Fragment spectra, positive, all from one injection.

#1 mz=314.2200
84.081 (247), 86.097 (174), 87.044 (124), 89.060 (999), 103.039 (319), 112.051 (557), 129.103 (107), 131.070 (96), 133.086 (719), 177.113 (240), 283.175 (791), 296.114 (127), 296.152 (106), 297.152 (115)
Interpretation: Fragments with one fitting formula: 129.103 C6H13N2O+, 112.051 C4H6N3O+, 103.039 C4H7O3+, 89.060 C4H9O2+, 87.044 C4H7O2+, 86.097 C5H12N+, 84.081 C5H10N+. tR 2.9 min.

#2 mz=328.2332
84.081 (883), 86.097 (781), 89.060 (956, C4H9O2+), 110.072 (362), 116.071 (619), 129.102 (302), 133.086 (774, C6H13O3+), 165.112 (319, C7H17O4+), 186.149 (514), 283.175 (999, C12H27O7+ (loss of C2H7N)), 292.227 (358), 293.105 (337), 310.126 (388), 311.121 (695)
Interpretation: Tentative composition C14H34NO7+. A better scan would help confirm this. tR 2.9 min.

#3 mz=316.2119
84.080 (88, C5H10N+), 85.064 (48, C5H9O+), 86.096 (71, C5H12N+), 99.044 (47, C5H7O2+), 102.091 (46, C5H12NO+), 115.039 (51, C5H7O3+), 116.071 (34), 123.117 (35), 129.102 (27), 144.066 (31), 159.065 (211, C7H11O4+), 176.092 (218, C7H14NO4+), 216.124 (910, C10H18NO4+), 316.214 (999, precursor)
Interpretation: Tentatively COC(=O)CCC(=O)OCCN1C(C)(C)CC(O)CC1(C)C (C16H29NO5, [M+H]+). tR 2.9 min.
Ranked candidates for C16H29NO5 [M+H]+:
  COC(=O)CCC(=O)OCCN1C(C)(C)CC(O)CC1(C)C, p=0.65
  C=C(CC(=O)OC)OOCCN1C(C)(C)CC(O)CC1(C)C, p=0.06
  COC(=O)CCC(=O)OCCN1C(C)(C)CCC(O)C1(C)C, p=0.03
  none of these, p=0.26

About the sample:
Source given for the study: environmental samples
MS platform: Q Exactive
Sample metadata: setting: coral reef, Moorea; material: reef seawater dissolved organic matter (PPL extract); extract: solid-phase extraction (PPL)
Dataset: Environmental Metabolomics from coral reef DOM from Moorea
